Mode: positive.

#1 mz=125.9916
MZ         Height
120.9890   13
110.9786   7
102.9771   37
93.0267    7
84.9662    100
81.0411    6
Likely inorganic or metal-containing ion. (p = 0.80). Elutes at 561 s.

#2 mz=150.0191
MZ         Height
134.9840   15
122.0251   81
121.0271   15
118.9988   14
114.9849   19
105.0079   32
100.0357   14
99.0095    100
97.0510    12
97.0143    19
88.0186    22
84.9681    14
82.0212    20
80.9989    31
Best ion formula, uncertain: C7H4NO3+. This scan alone may not settle the call. Elutes at 549 s.

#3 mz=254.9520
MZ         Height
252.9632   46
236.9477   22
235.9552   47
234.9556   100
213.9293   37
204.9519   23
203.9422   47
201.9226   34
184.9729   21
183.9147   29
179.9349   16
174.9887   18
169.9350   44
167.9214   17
Likely inorganic or metal-containing ion. This scan alone may not settle the call. (p = 0.78). Elutes at 625 s.

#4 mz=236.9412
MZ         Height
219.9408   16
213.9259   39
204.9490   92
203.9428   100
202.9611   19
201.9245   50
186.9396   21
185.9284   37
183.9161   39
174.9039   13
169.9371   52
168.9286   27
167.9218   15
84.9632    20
Likely inorganic or metal-containing ion. (p = 0.80). Elutes at 555 s.

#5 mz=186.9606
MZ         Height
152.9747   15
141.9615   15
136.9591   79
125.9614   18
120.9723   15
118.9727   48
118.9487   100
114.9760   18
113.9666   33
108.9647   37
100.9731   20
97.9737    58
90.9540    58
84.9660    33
Likely inorganic or metal-containing ion. (p = 0.80). Elutes at 556 s.

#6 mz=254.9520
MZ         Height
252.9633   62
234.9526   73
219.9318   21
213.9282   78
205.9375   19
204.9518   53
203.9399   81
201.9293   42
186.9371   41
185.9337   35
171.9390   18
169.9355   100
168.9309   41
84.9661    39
Likely inorganic or metal-containing ion. This scan alone may not settle the call. (p = 0.77). Elutes at 560 s.

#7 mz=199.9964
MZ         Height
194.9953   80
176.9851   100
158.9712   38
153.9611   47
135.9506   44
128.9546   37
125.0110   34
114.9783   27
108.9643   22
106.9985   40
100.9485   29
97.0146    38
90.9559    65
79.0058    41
Likely inorganic or metal-containing ion. (p = 0.80). Elutes at 573 s.

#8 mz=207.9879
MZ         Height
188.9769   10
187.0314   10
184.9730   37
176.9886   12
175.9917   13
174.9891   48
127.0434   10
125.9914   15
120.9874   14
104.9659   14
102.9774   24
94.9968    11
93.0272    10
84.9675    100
Likely inorganic or metal-containing ion. This scan alone may not settle the call. (p = 0.74). Elutes at 622 s.

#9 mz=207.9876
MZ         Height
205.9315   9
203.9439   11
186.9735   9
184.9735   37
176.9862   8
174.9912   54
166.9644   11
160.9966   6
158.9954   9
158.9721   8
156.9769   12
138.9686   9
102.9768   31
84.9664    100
Likely inorganic or metal-containing ion. (p = 0.80). Elutes at 563 s.

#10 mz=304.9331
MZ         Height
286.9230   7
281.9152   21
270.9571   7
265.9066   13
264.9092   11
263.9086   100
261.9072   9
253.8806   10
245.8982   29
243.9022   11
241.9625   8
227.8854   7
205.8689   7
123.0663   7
Likely inorganic or metal-containing ion. This scan alone may not settle the call. (p = 0.77). Elutes at 559 s.

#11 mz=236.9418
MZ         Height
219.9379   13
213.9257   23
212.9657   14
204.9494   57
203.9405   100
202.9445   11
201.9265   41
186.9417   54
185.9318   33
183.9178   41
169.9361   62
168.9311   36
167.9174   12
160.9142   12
Likely inorganic or metal-containing ion. (p = 0.80). Elutes at 585 s.

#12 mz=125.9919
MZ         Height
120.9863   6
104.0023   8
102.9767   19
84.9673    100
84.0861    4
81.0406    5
Likely inorganic or metal-containing ion. (p = 0.80). Elutes at 595 s.

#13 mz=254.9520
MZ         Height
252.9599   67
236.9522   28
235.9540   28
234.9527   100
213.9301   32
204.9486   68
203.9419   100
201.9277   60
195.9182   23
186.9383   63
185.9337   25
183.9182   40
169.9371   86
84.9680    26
Likely inorganic or metal-containing ion. This scan alone may not settle the call. (p = 0.78). Elutes at 593 s.

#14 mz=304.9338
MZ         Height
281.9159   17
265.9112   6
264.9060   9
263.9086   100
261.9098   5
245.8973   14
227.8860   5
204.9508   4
Likely inorganic or metal-containing ion. (p = 0.80). Elutes at 595 s.

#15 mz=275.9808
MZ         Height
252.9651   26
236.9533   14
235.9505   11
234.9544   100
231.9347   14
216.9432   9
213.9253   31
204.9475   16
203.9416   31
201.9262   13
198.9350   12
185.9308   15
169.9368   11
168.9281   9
Likely inorganic or metal-containing ion. (p = 0.80). Elutes at 556 s.

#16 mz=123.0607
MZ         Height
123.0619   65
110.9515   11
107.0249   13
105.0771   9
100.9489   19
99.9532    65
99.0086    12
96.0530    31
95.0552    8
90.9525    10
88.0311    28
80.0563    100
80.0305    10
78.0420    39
Mass differences fit HNCO to 80.0563. Formula: undetermined. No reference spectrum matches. Elutes at 546 s.

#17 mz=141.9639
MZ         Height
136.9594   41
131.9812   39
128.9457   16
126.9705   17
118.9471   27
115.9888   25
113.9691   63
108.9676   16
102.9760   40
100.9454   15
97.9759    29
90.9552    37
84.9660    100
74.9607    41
Likely inorganic or metal-containing ion. (p = 0.80). Elutes at 606 s.

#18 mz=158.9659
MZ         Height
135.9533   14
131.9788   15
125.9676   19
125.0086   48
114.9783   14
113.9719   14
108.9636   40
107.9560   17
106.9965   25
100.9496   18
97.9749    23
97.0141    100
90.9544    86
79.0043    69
Likely inorganic or metal-containing ion. (p = 0.80). Elutes at 574 s.

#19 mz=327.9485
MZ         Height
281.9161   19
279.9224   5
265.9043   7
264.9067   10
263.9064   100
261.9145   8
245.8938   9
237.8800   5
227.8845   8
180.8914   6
Likely inorganic or metal-containing ion. (p = 0.80). Elutes at 581 s.

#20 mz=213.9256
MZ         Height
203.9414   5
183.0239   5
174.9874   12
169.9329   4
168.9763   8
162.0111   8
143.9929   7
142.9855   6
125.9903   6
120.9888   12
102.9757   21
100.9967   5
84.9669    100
Likely inorganic or metal-containing ion. This scan alone may not settle the call. (p = 0.78). Elutes at 609 s.

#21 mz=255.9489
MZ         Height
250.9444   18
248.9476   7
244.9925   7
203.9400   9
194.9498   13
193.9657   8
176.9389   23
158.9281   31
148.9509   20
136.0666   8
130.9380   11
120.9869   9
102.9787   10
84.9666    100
Likely inorganic or metal-containing ion. This scan alone may not settle the call. (p = 0.75). Elutes at 538 s.

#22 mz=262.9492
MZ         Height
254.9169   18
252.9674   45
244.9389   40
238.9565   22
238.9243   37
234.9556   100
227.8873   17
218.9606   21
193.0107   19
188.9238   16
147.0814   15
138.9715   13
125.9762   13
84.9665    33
Mass differences fit H2O to 244.9389, CO to 234.9556, CO2 to 218.9606. Formula: undetermined. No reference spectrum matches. Elutes at 622 s.

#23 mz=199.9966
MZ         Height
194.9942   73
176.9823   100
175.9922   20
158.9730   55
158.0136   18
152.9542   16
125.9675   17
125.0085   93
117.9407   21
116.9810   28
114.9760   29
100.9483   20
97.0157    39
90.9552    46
Likely inorganic or metal-containing ion. This scan alone may not settle the call. (p = 0.78). Elutes at 607 s.

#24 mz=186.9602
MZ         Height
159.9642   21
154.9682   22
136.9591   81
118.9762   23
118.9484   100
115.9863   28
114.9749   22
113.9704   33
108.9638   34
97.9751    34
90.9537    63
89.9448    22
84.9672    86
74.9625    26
Likely inorganic or metal-containing ion. This scan alone may not settle the call. (p = 0.78). Elutes at 586 s.

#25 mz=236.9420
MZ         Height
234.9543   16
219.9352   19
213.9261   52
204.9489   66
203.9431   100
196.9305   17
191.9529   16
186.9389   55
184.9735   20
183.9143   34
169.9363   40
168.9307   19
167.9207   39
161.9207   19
Likely inorganic or metal-containing ion. This scan alone may not settle the call. (p = 0.78). Elutes at 621 s.

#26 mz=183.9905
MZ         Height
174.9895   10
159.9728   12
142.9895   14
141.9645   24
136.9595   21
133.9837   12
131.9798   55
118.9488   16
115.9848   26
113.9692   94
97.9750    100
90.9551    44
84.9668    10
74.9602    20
Likely inorganic or metal-containing ion. (p = 0.80). Elutes at 585 s.

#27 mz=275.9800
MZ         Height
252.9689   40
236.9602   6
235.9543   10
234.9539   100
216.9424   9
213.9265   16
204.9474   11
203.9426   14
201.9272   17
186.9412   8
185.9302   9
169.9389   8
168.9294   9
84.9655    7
Likely inorganic or metal-containing ion. (p = 0.80). Elutes at 608 s.

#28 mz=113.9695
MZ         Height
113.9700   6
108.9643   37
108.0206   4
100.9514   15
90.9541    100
Likely inorganic or metal-containing ion. This scan alone may not settle the call. (p = 0.77). Elutes at 572 s.

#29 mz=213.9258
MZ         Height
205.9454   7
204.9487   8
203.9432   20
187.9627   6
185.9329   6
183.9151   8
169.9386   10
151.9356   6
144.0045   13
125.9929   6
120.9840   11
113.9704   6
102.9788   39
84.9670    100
Likely inorganic or metal-containing ion. This scan alone may not settle the call. (p = 0.78). Elutes at 568 s.

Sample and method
Instrument: impact
Run type: pooled QC
Method: organic extract, LC-MS positive
Title: Leishmania major ear infection Apr 2017
Tags: cutaneous leishmaniasis, ear
